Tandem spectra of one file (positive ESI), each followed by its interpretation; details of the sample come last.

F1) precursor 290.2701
290.2700 (100, C16H36NO3+ (precursor)), 242.2472 (12, C15H32NO+), 243.2523 (4), 88.0750 (3, C4H10NO+), 118.0862 (2, C5H12NO2+), 288.2491 (2), 85.1018 (1, C6H13+), 122.0810 (1, C4H12NO3+), 246.2490 (1), 266.1779 (1), 288.2968 (1), 140.0749 (1), 288.2814 (1), 100.0717 (1), 107.0074 (1), 174.9598 (1), 214.1274 (1), 117.0712 (1), 272.2608 (1, C16H34NO2+), 83.0844 (1), 274.9415 (1), 213.1207 (1)
Assignment: Composition C16H36NO3+; not identified further. A better scan would help confirm this. Retention 3.9 min.
Ranked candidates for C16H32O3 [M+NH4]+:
- 16-hydroxypalmitic acid, O=C(O)CCCCCCCCCCCCCCCO 9%
- hydroxyhexadecanoate, CCCCCCCCCCCCCCC(O)C(=O)O 4%
- not listed 87%

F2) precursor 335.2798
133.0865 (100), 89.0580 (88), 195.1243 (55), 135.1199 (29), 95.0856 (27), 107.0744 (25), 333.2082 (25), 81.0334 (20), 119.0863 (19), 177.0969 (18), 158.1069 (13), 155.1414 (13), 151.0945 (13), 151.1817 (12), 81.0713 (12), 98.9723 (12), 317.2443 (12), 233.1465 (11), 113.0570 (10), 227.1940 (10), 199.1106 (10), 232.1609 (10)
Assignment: Best ion formula, uncertain: C18H39O5+. Much of the strong signal is not assigned to this ion. Retention 4.1 min.

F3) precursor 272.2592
254.2498 (100, C16H32NO+), 272.2580 (51, C16H34NO2+ (precursor)), 255.2494 (23), 86.0599 (15, C4H8NO+), 100.0765 (9, C5H10NO+), 104.0710 (8, C4H10NO2+), 118.0862 (4, C5H12NO2+), 83.0820 (4), 159.0607 (4), 151.1506 (4), 212.2282 (4), 177.1671 (4), 255.1934 (4), 81.0698 (3), 109.1026 (3), 126.0903 (3), 193.1510 (3), 79.0542 (3)
Assignment: Ion C16H34NO2+, likely [M+H]+ of C16H33NO2; structure open. Retention 3.9 min.
Ranked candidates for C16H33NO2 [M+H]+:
- CCCCCCCCCCCCN1CCOC(O)C1 (in silico) 11%
- not listed 89%

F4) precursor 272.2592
254.2486 (100, C16H32NO+), 272.2594 (69, C16H34NO2+ (precursor)), 255.2525 (19), 109.0999 (10), 100.0770 (9, C5H10NO+), 151.1507 (7), 86.0609 (6, C4H8NO+), 95.0845 (6), 220.1254 (5), 93.0656 (5), 138.1354 (4), 101.0806 (4), 118.0805 (3), 118.0921 (3), 241.1404 (3), 197.1163 (3), 110.1022 (3), 157.0981 (3), 255.1646 (3), 81.0699 (3), 98.0132 (3), 227.2213 (2)
Assignment: Composition C16H34NO2+; not identified further. A better scan would help confirm this. Retention 3.9 min.

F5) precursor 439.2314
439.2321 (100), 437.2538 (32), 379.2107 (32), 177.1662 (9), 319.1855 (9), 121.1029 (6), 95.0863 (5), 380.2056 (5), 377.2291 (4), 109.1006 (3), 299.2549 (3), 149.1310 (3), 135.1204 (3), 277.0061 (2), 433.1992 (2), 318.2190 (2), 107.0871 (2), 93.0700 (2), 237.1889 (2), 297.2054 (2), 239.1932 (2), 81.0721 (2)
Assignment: Best ion formula, uncertain: C21H36NaO8+. A better scan would help confirm this. Retention 3.9 min.

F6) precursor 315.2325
315.2320 (100, C21H31O2+ (precursor)), 97.0654 (51, C6H9O+), 109.0653 (40, C7H9O+), 149.0599 (32, C9H9O2+), 133.1028 (11), 105.0353 (8), 123.0812 (6, C8H11O+), 83.0476 (6), 150.0642 (6), 145.1025 (5, C11H13+), 95.0887 (5), 81.0688 (5), 110.0691 (5), 227.1789 (4, C17H23+), 297.2237 (4, C21H29O+), 125.0970 (3, C8H13O+), 155.1421 (3), 256.2631 (3), 189.1726 (3), 98.0685 (3), 149.1298 (3), 107.0850 (3, C8H11+)
Assignment: [M+H]+ of C21H30O2; probably progesterone, CC(=O)C1CCC2C3CCC4=CC(=O)CCC4(C)C3CCC12C or a near isomer. Retention 4.0 min.
Ranked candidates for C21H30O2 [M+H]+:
- progesterone, CC(=O)C1CCC2C3CCC4=CC(=O)CCC4(C)C3CCC12C 46%
- CC=C1C(O)CC2C3CCC4=CC(=O)CCC4(C)C3CCC12C 7%
- CCC12CCC3C(CCC4=CC(=O)CCC43C)C1CCC2C=O 7%
- CC(C)C12CCC3C(CCC4=CC(=O)CCC43C)C1CCC2=O 6%
- not listed 34%

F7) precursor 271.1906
95.0865 (100, C7H11+), 151.1484 (56, C11H19+), 109.1015 (55, C8H13+), 81.0704 (39, C6H9+), 79.0533 (12), 83.0862 (9, C6H11+), 110.1057 (8), 209.1864 (7), 87.0831 (6), 82.0710 (6), 144.0917 (5), 187.1528 (5), 93.0692 (5, C7H9+), 111.0807 (5, C7H11O+), 152.1473 (5), 157.1097 (5), 121.1043 (5), 105.0695 (4, C8H9+), 121.0798 (4), 85.1026 (4), 155.0987 (4), 159.1094 (4)
Assignment: Ion C15H27O4+, likely [M+H]+ of C15H26O4; structure open. Retention 3.8 min.

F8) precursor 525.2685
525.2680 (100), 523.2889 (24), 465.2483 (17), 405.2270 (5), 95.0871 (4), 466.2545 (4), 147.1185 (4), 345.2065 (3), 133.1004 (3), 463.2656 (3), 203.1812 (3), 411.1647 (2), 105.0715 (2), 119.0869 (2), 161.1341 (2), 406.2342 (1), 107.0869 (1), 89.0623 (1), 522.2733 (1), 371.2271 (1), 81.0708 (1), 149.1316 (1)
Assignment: Precursor loses C2H4O2 to 465.2483, C6H12O6 to 345.2065. Fragments with one fitting formula: 119.0869 C9H11+, 107.0869 C8H11+. Formula: undetermined. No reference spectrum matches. Retention 3.9 min.

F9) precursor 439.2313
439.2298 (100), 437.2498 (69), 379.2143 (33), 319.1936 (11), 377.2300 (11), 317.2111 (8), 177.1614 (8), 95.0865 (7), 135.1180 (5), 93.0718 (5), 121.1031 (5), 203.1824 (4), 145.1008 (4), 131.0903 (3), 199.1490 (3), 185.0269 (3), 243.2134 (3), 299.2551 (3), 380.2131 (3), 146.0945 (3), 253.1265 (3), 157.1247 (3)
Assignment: Composition C21H36NaO8+; not identified further. A better scan would help confirm this. Retention 3.8 min.

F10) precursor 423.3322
89.0601 (100, C4H9O2+), 133.0866 (81, C6H13O3+), 283.1753 (41, C12H27O7+), 177.1107 (32), 85.1011 (12, C6H13+), 195.1235 (11, C8H19O5+), 421.2528 (9), 284.1730 (8), 239.1540 (6), 117.0893 (6), 141.1644 (6, C10H21+), 363.2126 (6), 179.1283 (5, C8H19O4+), 286.2184 (5), 151.0999 (5), 324.0898 (5), 119.0849 (5, C9H11+), 91.0532 (5), 95.0881 (5), 203.1145 (5), 247.1462 (5), 149.0937 (4)
Assignment: Tentatively CCCCCCCCCCOCCOCCOCCOCCOCCOCCO or a related isomer (C22H46O7, [M+H]+). Likely class: Organooxygen compounds. Retention 4.0 min.
Ranked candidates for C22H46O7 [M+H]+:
- CCCCCCCCCCOCCOCCOCCOCCOCCOCCO 60%
- CCCCCC(CCC)COCCOCCOCCOCCOCCOCCO 5%
- not listed 35%

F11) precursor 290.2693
290.2701 (100, C16H36NO3+ (precursor)), 242.2484 (31, C15H32NO+), 88.0760 (5, C4H10NO+), 118.0849 (3), 122.0805 (3, C4H12NO3+), 228.2391 (2), 104.0714 (2, C4H10NO2+), 243.2519 (2), 123.1206 (2), 272.9046 (1), 175.1191 (1), 185.1328 (1), 288.2850 (1), 226.2175 (1), 244.2535 (1), 198.2213 (1), 157.1042 (1), 203.1724 (1), 288.2519 (1), 104.0525 (1), 130.0801 (1), 179.0432 (1)
Assignment: Composition C16H36NO3+; not identified further. A better scan would help confirm this. Retention 3.9 min.
Ranked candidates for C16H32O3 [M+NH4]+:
- 16-hydroxypalmitic acid, O=C(O)CCCCCCCCCCCCCCCO 9%
- hydroxyhexadecanoate, CCCCCCCCCCCCCCC(O)C(=O)O 4%
- not listed 87%

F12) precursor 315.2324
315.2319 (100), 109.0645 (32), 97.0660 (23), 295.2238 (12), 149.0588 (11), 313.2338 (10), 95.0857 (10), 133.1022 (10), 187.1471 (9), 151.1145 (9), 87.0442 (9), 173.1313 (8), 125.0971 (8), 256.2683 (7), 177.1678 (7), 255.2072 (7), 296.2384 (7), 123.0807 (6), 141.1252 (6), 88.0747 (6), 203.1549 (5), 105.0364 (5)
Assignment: Composition C21H31O2+; not identified further. Retention 4.0 min.

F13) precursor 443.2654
203.1801 (100, C15H23+), 147.1179 (47, C11H15+), 91.0536 (29, C7H7+), 95.0882 (24), 119.0859 (20, C9H11+), 121.1014 (19, C9H13+), 81.0700 (16, C6H9+), 133.1022 (15, C10H13+), 105.0702 (13, C8H9+), 109.1016 (13, C8H13+), 262.2280 (13), 263.1951 (13), 204.1813 (12), 107.0861 (11, C8H11+), 337.2341 (11), 79.0544 (11, C6H7+), 93.0718 (11), 299.2558 (11), 148.1208 (10), 123.1173 (10, C9H15+), 135.1178 (9, C10H15+), 221.1927 (9)
Assignment: Ion C23H39O8+, likely [M+H]+ of C23H38O8; structure open. A better scan would help confirm this. Retention 3.9 min.

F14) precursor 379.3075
133.0867 (100, C6H13O3+), 89.0609 (99, C4H9O2+), 239.1499 (43, C10H23O6+), 85.1017 (41, C6H13+), 87.0455 (27), 190.1664 (25), 185.1940 (22), 227.1996 (22), 151.0981 (21), 177.1113 (19), 261.1942 (15), 257.2150 (15), 117.0896 (13), 148.1735 (13), 99.1140 (13), 377.1702 (13), 333.2238 (11), 305.2874 (10), 317.2143 (10), 322.1682 (10), 200.1394 (10), 90.0636 (10)
Assignment: Ion C20H43O6+, likely [M+H]+ of C20H42O6; structure open. Likely class: Organooxygen compounds. A better scan would help confirm this. Retention 4.1 min.
Ranked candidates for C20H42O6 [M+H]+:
- 2-[2-[2-[2-(2-decoxyethoxy)ethoxy]ethoxy]ethoxy]ethanol, CCCCCCCCCCOCCOCCOCCOCCOCCO 31%
- CC(C)CCCCCCCOCCOCCOCCOCCOCCO 4%
- CCCCCCC(C)CCOCCOCCOCCOCCOCCO 3%
- not listed 62%

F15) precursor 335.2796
89.0607 (100), 195.1246 (51), 133.0853 (51), 333.2875 (27), 85.1020 (25, C6H13+), 90.0620 (20), 195.0884 (16), 141.1659 (15), 177.1039 (11), 83.0853 (8, C6H11+), 242.9654 (8), 185.1898 (7, C12H25O+), 295.2124 (6), 184.1194 (6), 227.2067 (6), 81.0350 (6), 98.1024 (6), 247.2221 (5), 88.0458 (5), 132.0997 (5), 81.0686 (5), 224.1220 (5)
Assignment: Ion C18H39O5+, likely [M+H]+ of C18H38O5; structure open. A better scan would help confirm this. Retention 4.1 min.
Ranked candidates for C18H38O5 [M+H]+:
- 2-[2-[2-(2-decoxyethoxy)ethoxy]ethoxy]ethanol, CCCCCCCCCCOCCOCCOCCOCCO 11%
- not listed 89%

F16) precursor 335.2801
195.1230 (100, C8H19O5+), 89.0603 (84), 133.0862 (57), 85.1015 (28, C6H13+), 196.1276 (14), 177.1112 (10), 242.2497 (9), 90.0631 (9), 317.2408 (8), 107.0684 (8), 224.1280 (7), 229.1891 (6), 99.1162 (6, C7H15+), 279.2462 (6), 263.9336 (5), 135.1143 (5), 93.0681 (5), 109.1045 (5), 167.1336 (5), 137.1326 (4, C10H17+), 299.2101 (4), 83.0448 (4)
Assignment: Ion C18H39O5+, likely [M+H]+ of C18H38O5; structure open. A better scan would help confirm this. Retention 4.0 min.
Ranked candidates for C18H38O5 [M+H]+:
- 2-[2-[2-(2-decoxyethoxy)ethoxy]ethoxy]ethanol, CCCCCCCCCCOCCOCCOCCOCCO 25%
- 2-[2-[2-(2-decan-4-yloxyethoxy)ethoxy]ethoxy]ethanol, CCCCCCC(CCC)OCCOCCOCCOCCO 6%
- 2-[2-[2-[2-(3-methylnonoxy)ethoxy]ethoxy]ethoxy]ethanol, CCCCCCC(C)CCOCCOCCOCCOCCO 4%
- 2-[2-[2-[2-(2-methylnonoxy)ethoxy]ethoxy]ethoxy]ethanol, CCCCCCCC(C)COCCOCCOCCOCCO 3%
- 2-[2-[2-[2-(2-ethyloctoxy)ethoxy]ethoxy]ethoxy]ethanol, CCCCCCC(CC)COCCOCCOCCOCCO 3%
- not listed 59%

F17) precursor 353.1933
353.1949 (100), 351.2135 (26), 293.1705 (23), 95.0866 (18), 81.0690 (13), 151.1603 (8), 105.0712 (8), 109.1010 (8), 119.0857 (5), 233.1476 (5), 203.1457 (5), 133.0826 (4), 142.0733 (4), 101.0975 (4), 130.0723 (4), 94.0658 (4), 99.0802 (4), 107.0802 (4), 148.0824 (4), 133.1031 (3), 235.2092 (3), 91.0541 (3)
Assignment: Best ion formula, uncertain: C17H30NaO6+. A better scan would help confirm this. Retention 3.9 min.

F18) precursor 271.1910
95.0857 (100, C7H11+), 151.1481 (72, C11H19+), 81.0711 (37, C6H9+), 109.1028 (21), 152.1550 (11), 99.0776 (7), 123.1192 (6), 170.1540 (6), 153.1243 (5), 269.2682 (5), 253.1518 (4), 110.1070 (4), 124.1219 (4), 215.0922 (4), 212.2370 (3), 167.1059 (3), 230.2538 (3), 105.0702 (3), 164.9981 (3)
Assignment: Ion C15H27O4+, likely [M+H]+ of C15H26O4; structure open. A better scan would help confirm this. Retention 3.9 min.

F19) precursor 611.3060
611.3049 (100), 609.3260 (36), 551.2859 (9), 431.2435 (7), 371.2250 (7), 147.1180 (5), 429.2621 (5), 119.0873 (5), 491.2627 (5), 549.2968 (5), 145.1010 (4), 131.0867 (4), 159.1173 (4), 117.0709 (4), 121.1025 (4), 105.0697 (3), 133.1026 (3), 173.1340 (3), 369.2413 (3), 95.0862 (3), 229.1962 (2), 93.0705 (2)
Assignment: Precursor loses C2H4O2 to 551.2859, C6H12O6 to 431.2435. Fragments with one fitting formula: 173.1340 C13H17+, 159.1173 C12H15+, 147.1180 C11H15+, 145.1010 C11H13+, 133.1026 C10H13+, 131.0867 C10H11+, 121.1025 C9H13+, 117.0709 C9H9+, 105.0697 C8H9+, 95.0862 C7H11+, 93.0705 C7H9+. Formula: undetermined. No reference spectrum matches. Retention 4.0 min.

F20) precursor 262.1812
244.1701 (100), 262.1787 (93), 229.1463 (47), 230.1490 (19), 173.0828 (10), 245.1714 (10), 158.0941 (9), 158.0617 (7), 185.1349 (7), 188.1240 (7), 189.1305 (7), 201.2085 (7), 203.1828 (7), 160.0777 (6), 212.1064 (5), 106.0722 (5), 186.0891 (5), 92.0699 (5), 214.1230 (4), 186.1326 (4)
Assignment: Precursor loses H2O to 244.1701. Tentative formulas, best first: C16H24NO2+ (34% of fragment height). If right, neutral C16H23NO2, [M+H]+. Assuming C16H24NO2+: main product ions: 244.1701 C16H22NO+, 214.1230 C14H16NO+, 92.0699 C3H10NO2+. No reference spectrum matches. Retention 4.1 min.

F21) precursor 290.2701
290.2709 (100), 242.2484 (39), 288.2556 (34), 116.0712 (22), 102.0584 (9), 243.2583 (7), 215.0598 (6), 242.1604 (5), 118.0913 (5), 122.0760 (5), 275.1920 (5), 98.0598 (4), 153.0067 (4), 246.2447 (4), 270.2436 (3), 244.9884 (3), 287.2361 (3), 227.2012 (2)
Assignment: Composition C16H36NO3+; not identified further. Retention 3.9 min.

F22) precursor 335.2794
89.0596 (100), 133.0857 (65), 195.1234 (53, C8H19O5+), 185.1902 (22, C12H25O+), 85.1018 (20, C6H13+), 335.2834 (14, C18H39O5+ (precursor)), 229.2161 (12, C14H29O2+), 333.2810 (12), 177.1111 (11), 141.1638 (10, C10H21+), 88.0471 (7), 315.2455 (6), 152.0836 (5), 151.0998 (5), 107.0693 (5), 187.1148 (4), 87.0426 (4), 110.1021 (4), 97.1027 (4), 306.0794 (4), 247.2410 (3), 333.2118 (3)
Assignment: Tentatively 2-[2-[2-(2-decoxyethoxy)ethoxy]ethoxy]ethanol, CCCCCCCCCCOCCOCCOCCOCCO or a related isomer (C18H38O5, [M+H]+). Retention 4.1 min.
Ranked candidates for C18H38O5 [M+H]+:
- 2-[2-[2-(2-decoxyethoxy)ethoxy]ethoxy]ethanol, CCCCCCCCCCOCCOCCOCCOCCO 53%
- 2-[2-[2-[2-(3-methylnonoxy)ethoxy]ethoxy]ethoxy]ethanol, CCCCCCC(C)CCOCCOCCOCCOCCO 6%
- 2-[2-[2-[2-(2-methylnonoxy)ethoxy]ethoxy]ethoxy]ethanol, CCCCCCCC(C)COCCOCCOCCOCCO 3%
- not listed 38%

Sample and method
Species: Homo sapiens
MS platform: maXis
Method: RP C18 LC-MS/MS positive, maXis qTOF
Material: feces (swab extract)
Extract: 90% ethanol
Data set: AMG 500 antibiotics 09222016
